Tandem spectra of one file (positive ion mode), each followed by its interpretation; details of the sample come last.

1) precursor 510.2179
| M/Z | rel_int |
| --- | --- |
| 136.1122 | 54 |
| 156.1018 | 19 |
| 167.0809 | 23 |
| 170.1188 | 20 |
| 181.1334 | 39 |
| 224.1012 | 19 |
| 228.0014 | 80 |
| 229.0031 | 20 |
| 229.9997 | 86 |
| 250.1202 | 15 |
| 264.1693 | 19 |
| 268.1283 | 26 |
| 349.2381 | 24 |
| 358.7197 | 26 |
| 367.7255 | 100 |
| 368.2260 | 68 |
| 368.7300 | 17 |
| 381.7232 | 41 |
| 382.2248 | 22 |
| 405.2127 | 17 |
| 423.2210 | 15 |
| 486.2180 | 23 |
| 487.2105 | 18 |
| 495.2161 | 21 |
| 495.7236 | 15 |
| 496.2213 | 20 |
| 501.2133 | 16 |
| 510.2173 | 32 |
By mass alone: 136.1122 C9H14N+. Observed at 3.3 min.

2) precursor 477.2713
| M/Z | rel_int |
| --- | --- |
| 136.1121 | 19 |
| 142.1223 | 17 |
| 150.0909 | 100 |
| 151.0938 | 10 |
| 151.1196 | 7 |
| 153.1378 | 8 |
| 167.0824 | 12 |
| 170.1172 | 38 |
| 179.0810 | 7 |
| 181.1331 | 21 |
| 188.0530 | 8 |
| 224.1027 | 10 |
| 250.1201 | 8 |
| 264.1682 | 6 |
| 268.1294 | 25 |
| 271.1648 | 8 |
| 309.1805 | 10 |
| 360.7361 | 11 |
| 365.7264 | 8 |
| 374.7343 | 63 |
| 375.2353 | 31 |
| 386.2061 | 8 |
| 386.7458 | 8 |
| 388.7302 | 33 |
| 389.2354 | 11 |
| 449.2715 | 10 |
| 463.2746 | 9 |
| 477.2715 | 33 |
By mass alone: 153.1378 C9H17N2+, 136.1121 C9H14N+. Observed at 3.2 min.

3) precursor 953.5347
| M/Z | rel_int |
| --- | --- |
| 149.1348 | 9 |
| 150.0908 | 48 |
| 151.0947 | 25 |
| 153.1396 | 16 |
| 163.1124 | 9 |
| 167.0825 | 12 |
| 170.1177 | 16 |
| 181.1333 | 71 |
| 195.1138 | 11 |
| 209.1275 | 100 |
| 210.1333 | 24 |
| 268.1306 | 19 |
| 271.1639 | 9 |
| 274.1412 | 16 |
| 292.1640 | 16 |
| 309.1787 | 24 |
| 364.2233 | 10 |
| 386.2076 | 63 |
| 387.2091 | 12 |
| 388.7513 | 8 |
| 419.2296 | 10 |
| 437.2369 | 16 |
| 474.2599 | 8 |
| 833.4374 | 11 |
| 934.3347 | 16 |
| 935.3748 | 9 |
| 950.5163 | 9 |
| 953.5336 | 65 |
By mass alone: 163.1124 C11H15O+, 153.1396 C9H17N2+. Observed at 3.2 min.

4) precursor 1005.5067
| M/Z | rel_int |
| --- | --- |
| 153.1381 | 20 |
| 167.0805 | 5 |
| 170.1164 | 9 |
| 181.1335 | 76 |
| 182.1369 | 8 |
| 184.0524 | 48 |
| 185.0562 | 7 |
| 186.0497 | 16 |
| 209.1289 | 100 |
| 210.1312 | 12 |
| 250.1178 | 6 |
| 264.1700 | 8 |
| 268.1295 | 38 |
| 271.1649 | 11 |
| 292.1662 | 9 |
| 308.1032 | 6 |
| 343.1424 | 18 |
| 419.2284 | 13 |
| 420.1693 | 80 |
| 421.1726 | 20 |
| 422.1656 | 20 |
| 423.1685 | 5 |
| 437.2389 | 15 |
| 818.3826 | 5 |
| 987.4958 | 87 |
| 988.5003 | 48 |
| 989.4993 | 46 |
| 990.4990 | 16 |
Mass differences fit H2O to 987.4958. By mass alone: 153.1381 C9H17N2+. Observed at 3.3 min.

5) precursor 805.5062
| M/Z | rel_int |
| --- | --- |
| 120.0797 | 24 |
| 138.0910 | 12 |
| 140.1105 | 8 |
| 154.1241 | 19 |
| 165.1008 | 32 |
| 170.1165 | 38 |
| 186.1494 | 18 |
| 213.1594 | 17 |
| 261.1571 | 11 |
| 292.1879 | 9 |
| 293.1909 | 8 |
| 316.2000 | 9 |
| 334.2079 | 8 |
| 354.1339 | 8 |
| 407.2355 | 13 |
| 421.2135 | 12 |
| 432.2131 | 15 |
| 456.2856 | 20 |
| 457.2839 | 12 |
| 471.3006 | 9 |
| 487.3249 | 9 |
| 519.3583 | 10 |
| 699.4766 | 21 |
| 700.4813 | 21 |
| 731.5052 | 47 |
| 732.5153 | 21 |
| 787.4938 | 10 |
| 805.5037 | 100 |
Mass differences fit H2O to 787.4938, C2H2O3 to 731.5052. Observed at 2.9 min.

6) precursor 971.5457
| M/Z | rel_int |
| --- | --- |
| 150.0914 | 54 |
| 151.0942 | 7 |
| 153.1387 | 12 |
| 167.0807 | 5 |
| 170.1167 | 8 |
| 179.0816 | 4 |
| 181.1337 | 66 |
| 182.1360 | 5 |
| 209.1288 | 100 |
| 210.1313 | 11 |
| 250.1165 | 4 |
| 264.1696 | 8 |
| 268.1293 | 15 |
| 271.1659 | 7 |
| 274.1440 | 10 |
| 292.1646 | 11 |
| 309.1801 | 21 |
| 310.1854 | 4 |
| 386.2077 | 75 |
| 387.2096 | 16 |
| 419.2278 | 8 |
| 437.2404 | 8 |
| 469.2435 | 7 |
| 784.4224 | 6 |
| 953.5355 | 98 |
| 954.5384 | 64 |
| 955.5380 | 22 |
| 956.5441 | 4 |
Mass differences fit H2O to 953.5355. By mass alone: 153.1387 C9H17N2+. Observed at 3.2 min.

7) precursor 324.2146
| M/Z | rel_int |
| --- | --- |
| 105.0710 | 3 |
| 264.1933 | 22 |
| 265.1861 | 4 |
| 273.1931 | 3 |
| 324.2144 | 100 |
Tentatively 2-(dodecylamino)butanedioic acid, CCCCCCCCCCCCNC(CC(=O)O)C(=O)O or a related isomer (C16H31NO4, [M+Na]+). (p = 0.52). Observed at 3.4 min.
Annotated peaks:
m/z 264.1933 C14H27NNaO2+ (C2H4O2 lost)
m/z 324.2144 C16H31NNaO4+ (precursor)
Possible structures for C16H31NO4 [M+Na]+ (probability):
2-(dodecylamino)butanedioic acid, CCCCCCCCCCCCNC(CC(=O)O)C(=O)O: 0.52
none of these: 0.48

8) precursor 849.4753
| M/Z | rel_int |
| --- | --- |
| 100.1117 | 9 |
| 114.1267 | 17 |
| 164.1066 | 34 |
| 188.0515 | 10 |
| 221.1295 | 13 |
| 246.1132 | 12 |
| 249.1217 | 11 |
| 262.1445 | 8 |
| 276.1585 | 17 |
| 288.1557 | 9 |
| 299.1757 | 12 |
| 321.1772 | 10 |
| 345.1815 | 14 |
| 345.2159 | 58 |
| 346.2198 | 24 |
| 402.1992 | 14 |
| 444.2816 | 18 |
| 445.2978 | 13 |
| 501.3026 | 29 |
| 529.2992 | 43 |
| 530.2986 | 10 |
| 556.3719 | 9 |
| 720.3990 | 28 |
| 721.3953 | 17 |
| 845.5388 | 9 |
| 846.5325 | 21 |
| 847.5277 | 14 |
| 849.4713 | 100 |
By mass alone: 114.1267 C7H16N+, 100.1117 C6H14N+. Observed at 3.1 min.

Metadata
Sample origin: Cyanobacteria
Acquired on: maXis
Title: Cyanobacteria Plate 32 33 34
